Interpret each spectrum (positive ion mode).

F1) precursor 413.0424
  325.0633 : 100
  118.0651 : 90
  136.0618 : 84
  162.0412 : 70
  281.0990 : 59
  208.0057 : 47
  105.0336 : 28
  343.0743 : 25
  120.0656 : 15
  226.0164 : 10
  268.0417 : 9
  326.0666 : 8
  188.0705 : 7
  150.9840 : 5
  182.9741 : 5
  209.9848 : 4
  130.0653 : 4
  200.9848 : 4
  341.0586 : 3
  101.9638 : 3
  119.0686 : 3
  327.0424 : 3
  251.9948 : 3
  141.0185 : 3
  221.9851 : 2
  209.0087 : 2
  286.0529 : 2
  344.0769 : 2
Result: Fragments with one fitting formula: 120.0656 C4H10NO3+, 118.0651 C8H8N+. RT 1.4 min.

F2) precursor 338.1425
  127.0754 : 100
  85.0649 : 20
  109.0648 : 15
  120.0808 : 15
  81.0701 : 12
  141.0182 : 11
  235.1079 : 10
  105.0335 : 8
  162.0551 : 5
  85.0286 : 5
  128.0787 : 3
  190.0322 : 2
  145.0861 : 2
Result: Likely formula C13H20O9 ([M+NH4]+, ion C13H24NO9+). Confidence 0.83. RT 1.4 min.
Peak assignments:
  162.0551: C9H8NO2+
  141.0182: C6H5O4+
  127.0754: C7H11O2+
  109.0648: C7H9O+
  105.0335: C7H5O+
  85.0649: C5H9O+
  85.0286: C4H5O2+
  81.0701: C6H9+

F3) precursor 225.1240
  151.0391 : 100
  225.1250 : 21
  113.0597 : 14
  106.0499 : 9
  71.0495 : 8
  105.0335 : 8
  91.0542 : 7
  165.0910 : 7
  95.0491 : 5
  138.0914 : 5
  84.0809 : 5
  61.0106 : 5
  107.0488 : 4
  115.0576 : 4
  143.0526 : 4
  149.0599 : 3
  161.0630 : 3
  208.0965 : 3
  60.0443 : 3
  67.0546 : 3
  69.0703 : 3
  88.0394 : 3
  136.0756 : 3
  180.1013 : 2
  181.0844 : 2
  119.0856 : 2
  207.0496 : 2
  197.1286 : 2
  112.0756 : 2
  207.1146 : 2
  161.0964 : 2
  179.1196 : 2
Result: Best ion formula, uncertain: C11H17N2O3+. A better scan would help confirm this. Confidence 0.79. RT 1.4 min.
Peak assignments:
  225.1250: C11H17N2O3+ precursor
  165.0910: C10H13O2+ (CH4N2O lost)
  151.0391: C8H7O3+ (C3H10N2 lost)
  138.0914: C8H12NO+ (C3H5NO2 lost)
  113.0597: C6H9O2+
  107.0488: C7H7O+
  106.0499: C3H8NO3+
  105.0335: C7H5O+
  95.0491: C6H7O+
  91.0542: C7H7+
  84.0809: C5H10N+
  71.0495: C4H7O+

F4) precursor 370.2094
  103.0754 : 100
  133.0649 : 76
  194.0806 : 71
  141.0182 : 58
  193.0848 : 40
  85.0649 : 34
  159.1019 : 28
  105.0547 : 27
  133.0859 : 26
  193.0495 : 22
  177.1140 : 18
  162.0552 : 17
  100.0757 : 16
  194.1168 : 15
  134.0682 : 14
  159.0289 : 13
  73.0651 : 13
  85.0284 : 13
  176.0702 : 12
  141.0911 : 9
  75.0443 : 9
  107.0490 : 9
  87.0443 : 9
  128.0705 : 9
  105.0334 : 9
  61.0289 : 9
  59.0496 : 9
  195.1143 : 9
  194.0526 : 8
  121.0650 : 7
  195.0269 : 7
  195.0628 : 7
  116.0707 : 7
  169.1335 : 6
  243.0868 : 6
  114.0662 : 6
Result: Fragments with one fitting formula: 159.1019 C8H15O3+, 141.0911 C8H13O2+, 121.0650 C8H9O+, 116.0707 C5H10NO2+, 114.0662 C4H8N3O+, 105.0547 C4H9O3+, 87.0443 C4H7O2+, 85.0649 C5H9O+, 85.0284 C4H5O2+, 75.0443 C3H7O2+, 73.0651 C4H9O+, 61.0289 C2H5O2+, 59.0496 C3H7O+. RT 1.4 min.

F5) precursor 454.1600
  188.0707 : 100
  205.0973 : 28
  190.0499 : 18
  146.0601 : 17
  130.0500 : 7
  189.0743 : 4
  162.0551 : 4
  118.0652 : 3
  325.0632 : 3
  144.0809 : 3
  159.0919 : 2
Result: Best ion formula, uncertain: C18H29N3NaO7S+. Another ion of the same compound would help confirm this. Confidence 0.58. RT 1.4 min.
Peak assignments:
  205.0973: C11H13N2O2+
  190.0499: C10H8NO3+
  188.0707: C11H10NO2+
  146.0601: C9H8NO+
  130.0500: C5H8NO3+

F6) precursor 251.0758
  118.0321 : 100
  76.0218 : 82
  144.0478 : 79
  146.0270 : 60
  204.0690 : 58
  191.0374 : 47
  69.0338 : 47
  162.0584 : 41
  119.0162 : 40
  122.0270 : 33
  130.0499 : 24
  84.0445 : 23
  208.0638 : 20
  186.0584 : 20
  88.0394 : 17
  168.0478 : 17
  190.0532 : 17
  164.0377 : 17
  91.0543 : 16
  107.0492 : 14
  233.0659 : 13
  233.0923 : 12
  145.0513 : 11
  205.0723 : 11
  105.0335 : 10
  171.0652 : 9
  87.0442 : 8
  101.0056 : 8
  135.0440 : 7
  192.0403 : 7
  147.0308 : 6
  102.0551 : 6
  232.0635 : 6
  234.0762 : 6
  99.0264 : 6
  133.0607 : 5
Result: Mass differences fit H2O to 233.0659. Fragments with one fitting formula: 130.0499 C5H8NO3+, 102.0551 C4H8NO2+, 88.0394 C3H6NO2+, 87.0442 C4H7O2+, 84.0445 C4H6NO+, 69.0338 C4H5O+. RT 1.4 min.

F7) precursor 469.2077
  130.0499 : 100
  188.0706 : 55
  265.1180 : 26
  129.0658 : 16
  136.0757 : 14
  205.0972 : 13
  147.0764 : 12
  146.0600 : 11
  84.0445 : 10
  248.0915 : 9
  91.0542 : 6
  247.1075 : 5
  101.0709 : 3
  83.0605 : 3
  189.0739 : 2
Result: Best ion formula, uncertain: C24H29N4O6+. Confidence 0.76. RT 1.4 min.
Peak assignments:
  265.1180: C13H17N2O4+
  248.0915: C13H14NO4+
  247.1075: C13H15N2O3+
  205.0972: C11H13N2O2+
  188.0706: C11H10NO2+
  147.0764: C5H11N2O3+
  146.0600: C9H8NO+
  136.0757: C8H10NO+
  130.0499: C5H8NO3+
  129.0658: C5H9N2O2+
  91.0542: C7H7+
  84.0445: C4H6NO+

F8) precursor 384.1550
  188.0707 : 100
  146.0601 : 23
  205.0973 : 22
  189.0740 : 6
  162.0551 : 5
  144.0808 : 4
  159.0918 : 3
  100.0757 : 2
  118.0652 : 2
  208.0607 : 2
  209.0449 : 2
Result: Best ion formula, uncertain: C20H22N3O5+. Class: Carboxylic acids and derivatives. Confidence 0.70. RT 1.4 min.
Peak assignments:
  205.0973: C11H13N2O2+
  188.0707: C11H10NO2+
  162.0551: C9H8NO2+
  146.0601: C9H8NO+

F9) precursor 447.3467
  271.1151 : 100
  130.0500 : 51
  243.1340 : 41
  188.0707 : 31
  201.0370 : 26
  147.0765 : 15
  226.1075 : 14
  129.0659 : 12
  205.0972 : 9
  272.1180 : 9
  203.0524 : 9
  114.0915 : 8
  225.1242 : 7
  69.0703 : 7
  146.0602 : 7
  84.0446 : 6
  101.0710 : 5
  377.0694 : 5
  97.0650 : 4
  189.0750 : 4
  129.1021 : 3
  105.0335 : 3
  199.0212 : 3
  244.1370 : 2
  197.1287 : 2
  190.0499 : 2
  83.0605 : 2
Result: Fragments with one fitting formula: 147.0765 C5H11N2O3+, 130.0500 C5H8NO3+, 129.0659 C5H9N2O2+, 114.0915 C6H12NO+, 84.0446 C4H6NO+, 69.0703 C5H9+. RT 1.4 min.

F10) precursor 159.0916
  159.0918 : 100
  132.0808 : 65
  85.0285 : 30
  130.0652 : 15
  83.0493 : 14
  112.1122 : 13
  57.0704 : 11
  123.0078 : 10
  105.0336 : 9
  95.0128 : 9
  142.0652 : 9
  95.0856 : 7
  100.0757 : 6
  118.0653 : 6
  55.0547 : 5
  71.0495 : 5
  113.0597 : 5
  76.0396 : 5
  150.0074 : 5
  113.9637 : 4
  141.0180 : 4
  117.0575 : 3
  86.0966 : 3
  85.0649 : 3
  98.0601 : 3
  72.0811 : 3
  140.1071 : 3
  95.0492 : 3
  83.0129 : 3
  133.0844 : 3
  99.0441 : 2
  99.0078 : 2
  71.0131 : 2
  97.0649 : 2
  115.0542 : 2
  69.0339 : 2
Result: Likely formula C10H10N2 ([M+H]+, ion C10H11N2+). RT 1.4 min.

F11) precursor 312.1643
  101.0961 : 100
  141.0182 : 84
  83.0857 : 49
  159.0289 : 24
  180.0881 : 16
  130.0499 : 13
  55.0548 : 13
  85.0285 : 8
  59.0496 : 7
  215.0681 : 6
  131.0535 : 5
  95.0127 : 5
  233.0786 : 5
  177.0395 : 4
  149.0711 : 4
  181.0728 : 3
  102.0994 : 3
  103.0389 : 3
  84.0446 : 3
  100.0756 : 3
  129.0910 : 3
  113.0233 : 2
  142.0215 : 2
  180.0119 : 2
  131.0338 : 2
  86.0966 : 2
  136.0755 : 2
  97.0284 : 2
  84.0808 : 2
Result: Likely formula C12H22O8 ([M+NH4]+, ion C12H26NO8+). A better scan would help confirm this. Confidence 0.82. RT 1.4 min.
Peak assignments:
  159.0289: C6H7O5+
  141.0182: C6H5O4+
  101.0961: C6H13O+
  95.0127: C5H3O2+
  85.0285: C4H5O2+
  83.0857: C6H11+
  59.0496: C3H7O+
  55.0548: C4H7+

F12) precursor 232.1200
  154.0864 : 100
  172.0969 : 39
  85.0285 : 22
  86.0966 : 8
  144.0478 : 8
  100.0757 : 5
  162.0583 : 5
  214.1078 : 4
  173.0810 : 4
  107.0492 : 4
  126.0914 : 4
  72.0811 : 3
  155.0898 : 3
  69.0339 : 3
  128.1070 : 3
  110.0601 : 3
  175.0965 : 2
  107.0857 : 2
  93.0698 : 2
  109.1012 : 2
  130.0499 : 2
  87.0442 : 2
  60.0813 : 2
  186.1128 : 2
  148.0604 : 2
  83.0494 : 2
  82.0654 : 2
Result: Fragments with one fitting formula: 154.0864 C8H12NO2+, 86.0966 C5H12N+, 85.0285 C4H5O2+. RT 1.4 min.

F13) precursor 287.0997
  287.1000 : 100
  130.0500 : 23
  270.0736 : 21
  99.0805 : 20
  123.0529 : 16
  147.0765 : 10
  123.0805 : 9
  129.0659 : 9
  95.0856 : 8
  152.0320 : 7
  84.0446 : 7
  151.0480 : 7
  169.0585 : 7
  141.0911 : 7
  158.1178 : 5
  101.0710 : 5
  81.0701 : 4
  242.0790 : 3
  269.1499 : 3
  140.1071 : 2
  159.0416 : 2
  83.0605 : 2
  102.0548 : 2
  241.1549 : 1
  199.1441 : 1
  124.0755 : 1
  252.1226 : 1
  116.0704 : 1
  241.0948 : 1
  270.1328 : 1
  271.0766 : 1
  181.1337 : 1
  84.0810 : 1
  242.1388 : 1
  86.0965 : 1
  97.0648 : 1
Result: [M+Na]+ of C13H16N2O4; best candidate, uncertain: Phenylacetylglutamine, NC(=O)CCC(NC(=O)Cc1ccccc1)C(=O)O. Class: Carboxylic acids and derivatives. Confidence 0.65. RT 1.4 min.
Possible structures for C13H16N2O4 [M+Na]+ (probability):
  Phenylacetylglutamine, NC(=O)CCC(NC(=O)Cc1ccccc1)C(=O)O 0.65
  none of these 0.35
Peak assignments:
  287.1000: C13H16N2NaO4+ precursor
  270.0736: C13H13NNaO4+ (NH3 lost)
  242.0790: C12H13NNaO3+ (CH3NO lost)
  241.0948: C12H14N2NaO2+ (CH2O2 lost)
  169.0585: C5H10N2NaO3+
  159.0416: C8H8NaO2+
  152.0320: C5H7NNaO3+
  151.0480: C5H8N2NaO2+
  147.0765: C5H11N2O3+
  141.0911: C8H13O2+
  140.1071: C8H14NO+
  130.0500: C5H8NO3+
  129.0659: C5H9N2O2+
  124.0755: C7H10NO+
  123.0805: C8H11O+
  123.0529: C4H8N2NaO+
  116.0704: C5H10NO2+
  102.0548: C4H8NO2+
  101.0710: C4H9N2O+
  99.0805: C6H11O+
  95.0856: C7H11+
  86.0965: C5H12N+
  84.0810: C5H10N+
  84.0446: C4H6NO+
  83.0605: C4H7N2+
  81.0701: C6H9+

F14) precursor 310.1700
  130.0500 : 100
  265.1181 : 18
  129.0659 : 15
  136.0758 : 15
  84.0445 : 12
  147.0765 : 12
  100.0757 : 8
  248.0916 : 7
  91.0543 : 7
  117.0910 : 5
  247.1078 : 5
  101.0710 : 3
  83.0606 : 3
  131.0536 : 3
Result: Fragments with one fitting formula: 91.0543 C7H7+, 84.0445 C4H6NO+. RT 1.5 min.

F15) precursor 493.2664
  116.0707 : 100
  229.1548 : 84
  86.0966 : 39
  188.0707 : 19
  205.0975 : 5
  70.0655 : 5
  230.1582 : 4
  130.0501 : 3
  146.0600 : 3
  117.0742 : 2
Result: Best ion formula, uncertain: C24H37N4O7+. Confidence 0.66. RT 1.5 min.
Peak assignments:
  229.1548: C11H21N2O3+
  205.0975: C11H13N2O2+
  188.0707: C11H10NO2+
  116.0707: C5H10NO2+
  86.0966: C5H12N+
  70.0655: C4H8N+

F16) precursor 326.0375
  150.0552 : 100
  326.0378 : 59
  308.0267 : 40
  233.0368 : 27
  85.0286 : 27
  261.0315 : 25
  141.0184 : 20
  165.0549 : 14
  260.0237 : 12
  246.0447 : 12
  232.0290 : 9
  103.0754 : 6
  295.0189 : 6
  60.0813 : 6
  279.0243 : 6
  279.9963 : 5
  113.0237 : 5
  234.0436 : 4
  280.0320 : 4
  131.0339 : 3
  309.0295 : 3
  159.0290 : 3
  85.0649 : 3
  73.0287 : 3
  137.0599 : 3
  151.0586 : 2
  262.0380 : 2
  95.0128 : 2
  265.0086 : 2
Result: [M+H]+ of C11H11N5O3S2, probably Urothion, CSc1c(C(O)CO)sc2nc3nc(N)[nH]c(=O)c3nc12. Confidence 0.76. RT 1.5 min.
Possible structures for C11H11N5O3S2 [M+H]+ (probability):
  Urothion, CSc1c(C(O)CO)sc2nc3nc(N)[nH]c(=O)c3nc12 0.76
  none of these 0.24
Peak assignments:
  326.0378: C11H12N5O3S2+ precursor
  308.0267: C11H10N5O2S2+ (H2O lost)
  279.9963: C9H6N5O2S2+ (C2H6O lost)
  261.0315: C10H7N5O2S+•
  260.0237: C10H6N5O2S+ (CH6OS lost)
  246.0447: C10H8N5OS+ (CH4O2S lost)
  232.0290: C9H6N5OS+ (C2H6O2S lost)
  150.0552: C8H8NO2+
  113.0237: C5H5O3+
  85.0286: C4H5O2+

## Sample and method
Source: Homo sapiens
MS platform: Q Exactive
Sample metadata: material: urine; method: C18 positive ESI, Q Exactive; extract: methanol; clinical group: healthy
Data set: Amerindians UrbanizationGradient
MassIVE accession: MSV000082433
